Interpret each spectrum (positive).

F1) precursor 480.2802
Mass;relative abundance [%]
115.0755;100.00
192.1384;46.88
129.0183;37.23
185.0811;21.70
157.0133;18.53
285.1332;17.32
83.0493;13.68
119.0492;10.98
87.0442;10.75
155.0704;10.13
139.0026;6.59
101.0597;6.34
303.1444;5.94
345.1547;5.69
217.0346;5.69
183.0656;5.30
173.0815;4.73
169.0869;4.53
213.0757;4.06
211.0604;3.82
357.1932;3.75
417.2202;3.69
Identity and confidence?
Best ion formula, uncertain: C22H42NO10+. This scan alone may not settle the call. Retention time: 8.0 min.

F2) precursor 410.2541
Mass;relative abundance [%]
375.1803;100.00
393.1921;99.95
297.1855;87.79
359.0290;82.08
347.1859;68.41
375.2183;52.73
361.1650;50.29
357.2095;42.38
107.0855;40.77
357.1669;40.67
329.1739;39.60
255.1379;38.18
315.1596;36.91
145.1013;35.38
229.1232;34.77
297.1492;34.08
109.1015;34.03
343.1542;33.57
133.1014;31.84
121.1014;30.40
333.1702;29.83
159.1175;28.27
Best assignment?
Assigned ions: 347.1859 C20H27O5+, 297.1855 C20H25O2+, 107.0855 C8H11+. Ion C22H36NO6+, likely [M+NH4]+ of C22H32O6; structure open. Retention time: 8.1 min.

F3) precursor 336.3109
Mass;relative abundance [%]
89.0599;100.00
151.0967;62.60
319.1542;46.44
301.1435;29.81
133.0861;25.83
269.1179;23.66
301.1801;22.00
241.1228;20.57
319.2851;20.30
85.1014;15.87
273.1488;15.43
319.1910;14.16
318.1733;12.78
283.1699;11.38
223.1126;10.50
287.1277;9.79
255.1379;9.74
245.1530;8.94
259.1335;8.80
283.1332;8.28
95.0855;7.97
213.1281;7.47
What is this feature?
Losses from the precursor: NH3 to 319.2851. Fragments: 319.2851 C18H39O4+, 151.0967 C6H15O4+, 95.0855 C7H11+, 85.1014 C6H13+. [M+NH4]+ of C18H38O4; probably Triethylene Glycol Monododecyl Ether, CCCCCCCCCCCCOCCOCCOCCO or a near isomer. Likely class: Organooxygen compounds. Retention time: 7.8 min.
Structure candidates for C18H38O4 [M+NH4]+, most likely first: Triethylene Glycol Monododecyl Ether, CCCCCCCCCCCCOCCOCCOCCO (0.37); none of these (0.63)

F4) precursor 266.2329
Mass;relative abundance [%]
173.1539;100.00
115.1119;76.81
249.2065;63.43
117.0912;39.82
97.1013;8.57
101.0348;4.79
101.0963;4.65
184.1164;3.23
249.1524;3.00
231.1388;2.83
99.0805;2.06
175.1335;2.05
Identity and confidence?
Losses from the precursor: NH3 to 249.2065. Peaks explained: 249.2065 C13H29O4+, 173.1539 C10H21O2+, 117.0912 C6H13O2+, 115.1119 C7H15O+, 101.0963 C6H13O+, 97.1013 C7H13+. [M+NH4]+ of C13H28O4, probably Tri(propylene glycol) butyl ether, CCCCOCC(C)OCC(C)OCC(C)O. Likely class: Organooxygen compounds. Retention time: 8.2 min.
Structure candidates for C13H28O4 [M+NH4]+, most likely first: Tri(propylene glycol) butyl ether, CCCCOCC(C)OCC(C)OCC(C)O (0.71); 3-[3-(3-butoxypropoxy)propoxy]propan-1-ol, CCCCOCCCOCCCOCCCO (0.08); none of these (0.21)

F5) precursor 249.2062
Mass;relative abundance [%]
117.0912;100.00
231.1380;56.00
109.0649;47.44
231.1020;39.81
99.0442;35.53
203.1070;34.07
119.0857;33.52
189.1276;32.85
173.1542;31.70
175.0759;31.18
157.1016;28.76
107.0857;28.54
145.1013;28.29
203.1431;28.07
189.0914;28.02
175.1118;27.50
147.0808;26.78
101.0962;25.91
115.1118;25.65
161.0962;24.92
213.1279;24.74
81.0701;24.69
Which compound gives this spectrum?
Main product ions: 117.0912 C6H13O2+, 109.0649 C7H9O+, 99.0442 C5H7O2+. Ion C13H29O4+, likely [M+H]+ of C13H28O4; structure open. Retention time: 8.1 min.

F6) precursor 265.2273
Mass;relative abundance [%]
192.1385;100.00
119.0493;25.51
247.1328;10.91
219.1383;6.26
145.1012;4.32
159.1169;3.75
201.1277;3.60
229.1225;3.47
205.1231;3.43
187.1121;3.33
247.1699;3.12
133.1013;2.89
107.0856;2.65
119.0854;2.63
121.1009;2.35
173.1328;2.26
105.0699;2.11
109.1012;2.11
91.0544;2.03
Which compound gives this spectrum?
Best ion formula, uncertain: C16H29N2O+. This spectrum alone may not be enough to confirm it. Retention time: 7.9 min.

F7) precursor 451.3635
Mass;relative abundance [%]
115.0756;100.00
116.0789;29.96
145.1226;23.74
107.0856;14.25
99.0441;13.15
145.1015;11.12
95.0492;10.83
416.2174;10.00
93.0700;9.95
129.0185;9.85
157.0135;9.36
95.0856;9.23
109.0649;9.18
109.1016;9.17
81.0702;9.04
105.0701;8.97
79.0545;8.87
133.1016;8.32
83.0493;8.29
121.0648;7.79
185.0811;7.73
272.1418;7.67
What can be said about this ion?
Best ion formula, uncertain: C24H51O7+. This scan alone may not settle the call. Retention time: 8.3 min.

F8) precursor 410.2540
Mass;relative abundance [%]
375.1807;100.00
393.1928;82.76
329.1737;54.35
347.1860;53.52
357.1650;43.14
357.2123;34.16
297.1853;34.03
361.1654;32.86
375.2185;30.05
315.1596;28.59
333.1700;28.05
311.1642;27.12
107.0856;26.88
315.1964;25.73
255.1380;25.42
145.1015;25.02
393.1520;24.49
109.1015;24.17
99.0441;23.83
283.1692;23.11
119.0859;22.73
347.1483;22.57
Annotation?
Main product ions: 347.1860 C20H27O5+, 333.1700 C19H25O5+, 315.1596 C19H23O4+, 297.1853 C20H25O2+. Ion C22H36NO6+, likely [M+NH4]+ of C22H32O6; structure open. Retention time: 7.7 min.

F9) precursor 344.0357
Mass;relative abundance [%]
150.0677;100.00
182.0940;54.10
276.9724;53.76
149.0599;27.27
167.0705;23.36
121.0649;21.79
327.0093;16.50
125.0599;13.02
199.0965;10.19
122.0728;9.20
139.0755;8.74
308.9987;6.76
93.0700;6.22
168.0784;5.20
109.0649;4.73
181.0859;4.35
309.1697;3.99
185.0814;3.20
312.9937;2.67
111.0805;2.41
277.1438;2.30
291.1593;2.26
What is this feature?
Losses from the precursor: NH3 to 327.0093. By mass alone: 139.0755 C8H11O2+, 125.0599 C7H9O2+, 121.0649 C8H9O+, 93.0700 C7H9+. Candidate ion formulas, none certain: C14H15ClNO5S+ 0.43. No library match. Retention time: 7.7 min.

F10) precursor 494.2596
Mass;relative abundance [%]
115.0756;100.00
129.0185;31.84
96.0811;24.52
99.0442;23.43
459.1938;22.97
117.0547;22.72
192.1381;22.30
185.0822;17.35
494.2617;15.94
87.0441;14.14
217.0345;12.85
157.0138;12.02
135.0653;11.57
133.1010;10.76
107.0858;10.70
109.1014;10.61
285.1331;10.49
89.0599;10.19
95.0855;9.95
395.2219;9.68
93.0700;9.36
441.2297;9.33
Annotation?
Assigned ions: 129.0185 C5H5O4+, 117.0547 C5H9O3+, 115.0756 C6H11O2+, 99.0442 C5H7O2+. Best ion formula, uncertain: C22H40NO11+. Retention time: 7.9 min.

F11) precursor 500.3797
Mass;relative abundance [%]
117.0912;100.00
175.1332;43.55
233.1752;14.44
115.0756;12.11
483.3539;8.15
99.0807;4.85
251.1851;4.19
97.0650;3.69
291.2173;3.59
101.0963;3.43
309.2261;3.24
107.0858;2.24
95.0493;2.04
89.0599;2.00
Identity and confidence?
Fragment formulas: 233.1752 C12H25O4+, 175.1332 C9H19O3+, 117.0912 C6H13O2+, 115.0756 C6H11O2+. [M+NH4]+ of C24H50O9, probably PPG (8), CC(O)COC(C)COC(C)COC(C)COC(C)COC(C)COC(C)COC(C)CO. Likely class: Organooxygen compounds. Retention time: 7.9 min.
Structure candidates for C24H50O9 [M+NH4]+, most likely first: PPG (8), CC(O)COC(C)COC(C)COC(C)COC(C)COC(C)COC(C)COC(C)CO (0.75); OCCCOCCCOCCCOCCCOCCCOCCCOCCCOCCCO (0.05); CC(O)COC(C)COC(C)COC(C)COCC(C)OCC(C)OCC(C)OCC(C)O (0.04); none of these (0.16)

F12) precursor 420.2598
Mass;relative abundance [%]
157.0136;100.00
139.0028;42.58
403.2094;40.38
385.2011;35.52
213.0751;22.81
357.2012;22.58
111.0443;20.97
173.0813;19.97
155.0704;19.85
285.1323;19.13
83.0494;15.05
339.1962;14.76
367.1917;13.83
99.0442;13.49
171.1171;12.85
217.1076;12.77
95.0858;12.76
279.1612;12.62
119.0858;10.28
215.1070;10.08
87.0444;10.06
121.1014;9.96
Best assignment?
Best ion formula, uncertain: C20H38NO8+. Another ion of the same compound would help confirm this. Retention time: 8.4 min.

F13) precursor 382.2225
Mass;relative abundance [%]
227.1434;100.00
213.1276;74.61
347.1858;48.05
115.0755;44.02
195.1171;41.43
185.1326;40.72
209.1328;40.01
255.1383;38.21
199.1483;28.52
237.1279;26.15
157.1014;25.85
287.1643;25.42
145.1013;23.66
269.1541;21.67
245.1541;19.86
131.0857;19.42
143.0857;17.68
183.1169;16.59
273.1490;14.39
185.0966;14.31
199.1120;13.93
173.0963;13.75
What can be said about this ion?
Losses from the precursor: H2O + NH3 to 347.1858. Assigned ions: 347.1858 C20H27O5+, 195.1171 C15H15+, 115.0755 C6H11O2+. Ion C20H32NO6+, likely [M+NH4]+ of C20H28O6; structure open. Retention time: 8.0 min.

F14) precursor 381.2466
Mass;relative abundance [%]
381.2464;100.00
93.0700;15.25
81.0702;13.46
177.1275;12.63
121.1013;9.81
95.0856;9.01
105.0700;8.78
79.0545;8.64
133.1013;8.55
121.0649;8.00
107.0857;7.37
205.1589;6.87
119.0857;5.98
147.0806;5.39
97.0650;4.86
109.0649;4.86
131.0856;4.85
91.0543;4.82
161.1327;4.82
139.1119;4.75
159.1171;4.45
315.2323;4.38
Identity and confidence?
By mass alone: 121.1013 C9H13+, 105.0700 C8H9+, 95.0856 C7H11+, 93.0700 C7H9+, 81.0702 C6H9+. Candidate ion formulas, none certain: C22H37O3S+ 0.25. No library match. Retention time: 8.0 min.

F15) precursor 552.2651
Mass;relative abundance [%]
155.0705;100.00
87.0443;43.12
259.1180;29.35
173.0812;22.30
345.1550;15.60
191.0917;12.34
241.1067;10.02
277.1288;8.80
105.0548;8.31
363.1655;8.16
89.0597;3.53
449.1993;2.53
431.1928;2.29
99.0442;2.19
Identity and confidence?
[M+NH4]+ of C24H38O13, probably CC(O)CC(=O)OC(C)CC(=O)OC(C)CC(=O)OC(C)CC(=O)OC(C)CC(=O)OC(C)CC(=O)O. Likely class: Carboxylic acids and derivatives. Retention time: 8.2 min.
Structure candidates for C24H38O13 [M+NH4]+, most likely first: CC(O)CC(=O)OC(C)CC(=O)OC(C)CC(=O)OC(C)CC(=O)OC(C)CC(=O)OC(C)CC(=O)O (0.76); none of these (0.24)

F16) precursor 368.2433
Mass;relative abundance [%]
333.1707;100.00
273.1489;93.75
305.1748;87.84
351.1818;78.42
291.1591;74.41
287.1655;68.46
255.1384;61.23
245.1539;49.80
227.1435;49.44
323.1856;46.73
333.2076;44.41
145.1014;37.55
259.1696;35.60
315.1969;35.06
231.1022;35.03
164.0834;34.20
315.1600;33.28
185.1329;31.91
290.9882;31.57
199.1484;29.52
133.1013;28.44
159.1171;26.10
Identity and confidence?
Losses from the precursor: C2H7N to 323.1856. Fragments: 305.1748 C18H25O4+, 291.1591 C17H23O4+, 273.1489 C17H21O3+. Ion C20H34NO5+, likely [M+NH4]+ of C20H30O5; structure open. Retention time: 8.0 min.

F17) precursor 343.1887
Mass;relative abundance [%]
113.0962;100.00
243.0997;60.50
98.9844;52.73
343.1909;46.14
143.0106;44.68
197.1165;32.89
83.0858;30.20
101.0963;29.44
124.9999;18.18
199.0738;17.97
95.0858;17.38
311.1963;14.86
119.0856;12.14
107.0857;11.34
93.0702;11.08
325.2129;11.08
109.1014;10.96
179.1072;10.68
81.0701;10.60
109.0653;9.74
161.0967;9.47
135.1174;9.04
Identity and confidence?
Main product ions: 243.0997 C8H20O6P+, 143.0106 C2H8O5P+, 113.0962 C7H13O+, 98.9844 H4O4P+. Best ion formula, uncertain: C14H32O7P+. Retention time: 8.4 min.

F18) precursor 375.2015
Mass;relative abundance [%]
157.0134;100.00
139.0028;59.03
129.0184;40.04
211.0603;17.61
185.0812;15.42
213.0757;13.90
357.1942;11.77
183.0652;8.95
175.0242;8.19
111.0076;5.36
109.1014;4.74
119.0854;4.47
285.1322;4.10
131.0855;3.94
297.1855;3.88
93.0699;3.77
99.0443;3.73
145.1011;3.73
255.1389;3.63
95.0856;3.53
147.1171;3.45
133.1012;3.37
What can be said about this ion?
Fragments: 185.0812 C9H13O4+, 157.0134 C6H5O5+, 129.0184 C5H5O4+. Ion C18H31O8+, likely [M+H]+ of C18H30O8; structure open. Likely class: Carboxylic acids and derivatives. Retention time: 8.0 min.

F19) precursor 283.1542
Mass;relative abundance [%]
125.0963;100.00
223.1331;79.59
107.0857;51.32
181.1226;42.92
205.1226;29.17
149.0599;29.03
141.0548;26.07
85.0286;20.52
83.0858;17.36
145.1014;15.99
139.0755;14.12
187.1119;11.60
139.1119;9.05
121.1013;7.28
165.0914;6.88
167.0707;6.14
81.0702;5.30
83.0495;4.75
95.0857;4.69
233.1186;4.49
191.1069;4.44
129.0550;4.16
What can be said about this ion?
Losses from the precursor: C2H4O2 to 223.1331. Fragment formulas: 223.1331 C13H19O3+, 181.1226 C11H17O2+, 125.0963 C8H13O+, 107.0857 C8H11+. Ion C15H23O5+, likely [M+H]+ of C15H22O5; structure open. Retention time: 8.1 min.

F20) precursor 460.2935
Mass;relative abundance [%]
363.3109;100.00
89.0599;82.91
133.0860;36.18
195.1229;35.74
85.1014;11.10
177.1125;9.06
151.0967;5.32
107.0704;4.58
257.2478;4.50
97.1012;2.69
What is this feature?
Fragments: 363.3109 C20H43O5+, 195.1229 C8H19O5+, 133.0860 C6H13O3+, 89.0599 C4H9O2+. [M+NH4]+ of C20H42O8S; probably CCCCCCCCCCCCOCCOCCOCCOCCOS(=O)(=O)O or a near isomer. Retention time: 8.0 min.
Structure candidates for C20H42O8S [M+NH4]+, most likely first: CCCCCCCCCCCCOCCOCCOCCOCCOS(=O)(=O)O (0.75); none of these (0.25)

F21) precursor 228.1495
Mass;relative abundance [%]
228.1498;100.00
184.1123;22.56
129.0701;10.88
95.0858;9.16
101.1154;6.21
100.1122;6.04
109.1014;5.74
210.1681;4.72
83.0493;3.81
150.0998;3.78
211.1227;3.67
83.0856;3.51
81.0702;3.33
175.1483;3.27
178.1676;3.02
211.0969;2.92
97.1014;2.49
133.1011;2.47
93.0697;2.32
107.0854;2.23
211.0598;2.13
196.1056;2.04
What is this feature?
Losses from the precursor: NH3 to 211.1227. Peaks explained: 184.1123 C13H14N+, 129.0701 C10H9+, 95.0858 C7H11+. Ion C14H18N3+, likely [M+H]+ of C14H17N3; structure open. Retention time: 8.0 min.

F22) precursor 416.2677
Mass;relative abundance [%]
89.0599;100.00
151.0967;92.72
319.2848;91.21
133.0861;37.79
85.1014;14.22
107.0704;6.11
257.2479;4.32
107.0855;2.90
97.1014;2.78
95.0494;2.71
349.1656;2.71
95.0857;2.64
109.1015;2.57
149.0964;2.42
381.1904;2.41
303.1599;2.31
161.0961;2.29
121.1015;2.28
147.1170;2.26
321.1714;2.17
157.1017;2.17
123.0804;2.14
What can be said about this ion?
Peaks explained: 319.2848 C18H39O4+, 151.0967 C6H15O4+, 89.0599 C4H9O2+. [M+NH4]+ of C18H38O7S; a weak lead is 2-[2-(2-dodecoxyethoxy)ethoxy]ethyl hydrogen sulfate, CCCCCCCCCCCCOCCOCCOCCOS(=O)(=O)O or something close to it. Likely class: Organic sulfuric acids and derivatives. Retention time: 8.1 min.
Structure candidates for C18H38O7S [M+NH4]+, most likely first: 2-[2-(2-dodecoxyethoxy)ethoxy]ethyl hydrogen sulfate, CCCCCCCCCCCCOCCOCCOCCOS(=O)(=O)O (0.47); none of these (0.53)

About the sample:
Source given for the study: environmental samples
Mass spectrometer: Q Exactive
Study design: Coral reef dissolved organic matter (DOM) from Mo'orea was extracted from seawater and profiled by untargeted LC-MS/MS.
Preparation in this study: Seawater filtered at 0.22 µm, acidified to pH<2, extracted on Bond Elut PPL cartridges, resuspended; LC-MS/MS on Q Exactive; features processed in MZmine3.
Material: seawater DOM (PPL extract)
Method: Q Exactive LC-MS/MS, PPL extract
Setting: coral reef, Mo'orea
Data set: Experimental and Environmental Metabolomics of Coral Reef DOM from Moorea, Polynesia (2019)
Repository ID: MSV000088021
